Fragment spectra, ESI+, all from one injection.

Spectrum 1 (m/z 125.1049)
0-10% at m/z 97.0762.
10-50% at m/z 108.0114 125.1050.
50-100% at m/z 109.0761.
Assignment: Unassigned. Retention 0.3 min.

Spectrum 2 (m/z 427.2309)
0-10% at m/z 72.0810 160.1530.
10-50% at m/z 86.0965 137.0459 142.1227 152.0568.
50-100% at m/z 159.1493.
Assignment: By mass alone: 159.1493 C8H19N2O+, 142.1227 C8H16NO+, 137.0459 C5H5N4O+, 86.0965 C5H12N+, 72.0810 C4H10N+. Retention 0.4 min.

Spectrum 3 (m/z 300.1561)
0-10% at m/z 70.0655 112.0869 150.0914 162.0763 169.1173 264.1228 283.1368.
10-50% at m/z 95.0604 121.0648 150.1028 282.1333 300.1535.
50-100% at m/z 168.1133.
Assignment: Neutral losses: C5H8O4 to 168.1133. By mass alone: 168.1133 C8H14N3O+, 150.1028 C8H12N3+, 150.0914 C9H12NO+, 121.0648 C8H9O+, 112.0869 C5H10N3+, 95.0604 C5H7N2+. Retention 0.4 min.

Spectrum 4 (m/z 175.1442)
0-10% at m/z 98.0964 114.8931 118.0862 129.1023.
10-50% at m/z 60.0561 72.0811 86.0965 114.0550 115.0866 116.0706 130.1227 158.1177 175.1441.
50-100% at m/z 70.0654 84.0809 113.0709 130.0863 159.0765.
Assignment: Neutral losses: NH3 to 158.1177, C2H7N to 130.0863, C3H9N to 116.0706, C3H9NO2 to 84.0809. Fragments: 130.0863 C6H12NO2+, 84.0809 C5H10N+. Composition C8H19N2O2+; not identified further. Retention 0.3 min.

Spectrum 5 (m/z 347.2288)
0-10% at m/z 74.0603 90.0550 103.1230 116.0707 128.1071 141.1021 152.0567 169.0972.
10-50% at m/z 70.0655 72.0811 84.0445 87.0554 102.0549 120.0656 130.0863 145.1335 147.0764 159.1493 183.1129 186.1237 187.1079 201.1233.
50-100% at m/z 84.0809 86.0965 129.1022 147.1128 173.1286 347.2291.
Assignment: Main product ions: 173.1286 C8H17N2O2+, 129.1022 C6H13N2O+. [M+H]+ of C15H30N4O5; a weak lead is serylisoleucyllysine, CCC(C)C(NC(=O)C(N)CO)C(=O)NC(CCCCN)C(=O)O or something close to it. Class: Polypeptides. Retention 0.3 min.
Candidates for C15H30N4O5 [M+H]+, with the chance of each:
  isoleucylseryllysine, CCC(C)C(N)C(=O)NC(CO)C(=O)NC(CCCCN)C(=O)O (0.13)
  Leu-Ser-Lys, CC(C)CC(N)C(=O)NC(CO)C(=O)NC(CCCCN)C(=O)O (0.09)
  serylisoleucyllysine, CCC(C)C(NC(=O)C(N)CO)C(=O)NC(CCCCN)C(=O)O (0.06)
  serylleucyllysine, CC(C)CC(NC(=O)C(N)CO)C(=O)NC(CCCCN)C(=O)O (0.05)
  something else (0.67)

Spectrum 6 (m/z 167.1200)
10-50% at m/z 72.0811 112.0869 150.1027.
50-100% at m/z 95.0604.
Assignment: By mass alone: 72.0811 C4H10N+. Retention 0.3 min.

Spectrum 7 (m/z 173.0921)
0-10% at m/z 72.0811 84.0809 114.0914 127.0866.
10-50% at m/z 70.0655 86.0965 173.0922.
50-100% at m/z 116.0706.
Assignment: Assigned ions: 127.0866 C6H11N2O+, 116.0706 C5H10NO2+, 86.0965 C5H12N+, 84.0809 C5H10N+, 72.0811 C4H10N+, 70.0655 C4H8N+. [M+H]+ of C7H12N2O3; probably Glycyl-L-proline, NCC(=O)N1CCCC1C(=O)O or a near isomer. Class: Carboxylic acids and derivatives. Retention 0.3 min.
Candidates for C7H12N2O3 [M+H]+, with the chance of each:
  Glycyl-L-proline, NCC(=O)N1CCCC1C(=O)O (0.86)
  something else (0.14)

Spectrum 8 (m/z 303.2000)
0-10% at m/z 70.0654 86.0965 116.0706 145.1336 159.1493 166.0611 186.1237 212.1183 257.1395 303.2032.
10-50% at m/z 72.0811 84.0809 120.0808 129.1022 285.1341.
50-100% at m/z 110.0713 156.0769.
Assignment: By mass alone: 159.1493 C8H19N2O+, 86.0965 C5H12N+, 84.0809 C5H10N+, 72.0811 C4H10N+, 70.0654 C4H8N+. Possible markers: 84.0809 (lysine or pipecolate immonium). Retention 0.3 min.

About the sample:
Source: Homo sapiens
Mass spectrometer: Q Exactive
Study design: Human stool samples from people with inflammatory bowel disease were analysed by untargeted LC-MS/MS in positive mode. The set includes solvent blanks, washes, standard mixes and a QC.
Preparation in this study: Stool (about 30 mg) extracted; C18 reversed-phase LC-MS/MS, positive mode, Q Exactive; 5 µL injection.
Clinical group: inflammatory bowel disease
Material: feces
Method: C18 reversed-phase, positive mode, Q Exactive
Dataset: SEED - Hyperbaric
MassIVE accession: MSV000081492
